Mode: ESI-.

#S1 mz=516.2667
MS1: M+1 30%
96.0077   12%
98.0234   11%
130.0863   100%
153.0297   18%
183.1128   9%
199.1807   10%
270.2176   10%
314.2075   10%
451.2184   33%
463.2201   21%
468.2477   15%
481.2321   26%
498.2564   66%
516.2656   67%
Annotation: Tentative formulas, best first: C28H36F2N3O4- (92% of fragment height). RT = 337 s Energy setting: 40.

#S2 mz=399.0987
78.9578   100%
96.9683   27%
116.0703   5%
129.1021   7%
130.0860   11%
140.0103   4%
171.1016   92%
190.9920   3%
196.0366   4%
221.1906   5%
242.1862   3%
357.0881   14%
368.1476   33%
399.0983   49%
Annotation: Likely formula C13H25N2O8PS ([M-H]-, ion C13H24N2O8PS-). Class: Carboxylic acids and derivatives. A better scan would help confirm this. The spectrum may be mixed. RT = 337 s Energy setting: 40.
Ranked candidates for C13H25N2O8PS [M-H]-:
- S-acetylphosphopantotheine, CC(=O)SCCNC(=O)CCNC(=O)C(O)C(C)(C)COP(=O)(O)O: 41%
- other: 59%
Fragment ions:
- 78.9578: O3P-
- 96.9683: H2O4P-
- 116.0703: C5H10NO2-
- 129.1021: C6H13N2O-
- 130.0860: C6H12NO2-
- 171.1016: C9H15O3-
- 196.0366: C5H11NO5P-
- 357.0881: C11H22N2O7PS- (loss of C2H2O)
- 399.0983: C13H24N2O8PS- (precursor)

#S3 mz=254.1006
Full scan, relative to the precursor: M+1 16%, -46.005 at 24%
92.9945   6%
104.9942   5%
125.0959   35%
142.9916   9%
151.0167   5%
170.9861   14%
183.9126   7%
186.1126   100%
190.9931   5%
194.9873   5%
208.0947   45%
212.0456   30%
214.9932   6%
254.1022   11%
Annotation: Best ion formula, uncertain: C10H17NNaO5-. Another ion of the same compound would help confirm this. RT = 337 s Energy setting: 40.
Fragment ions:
- 92.9945: C3H2NaO2- (loss of C7H15NO3)
- 104.9942: C4H2NaO2- (loss of C6H15NO3)
- 125.0959: C8H13O- (loss of C2H4NNaO4)
- 186.1126: C9H16NO3- (loss of CHNaO2)
- 208.0947: C9H15NNaO3- (loss of CH2O2)
- 254.1022: C10H17NNaO5- (precursor)

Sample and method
Species: Edwardsiella tarda
Instrument: Agilent 6470A
Sample: time: 5 h; medium: M9 minimal medium; strain: ATCC 15947; material: Bacterial cells; treatment: control (no arginine); sample source: Wild-type
Dataset: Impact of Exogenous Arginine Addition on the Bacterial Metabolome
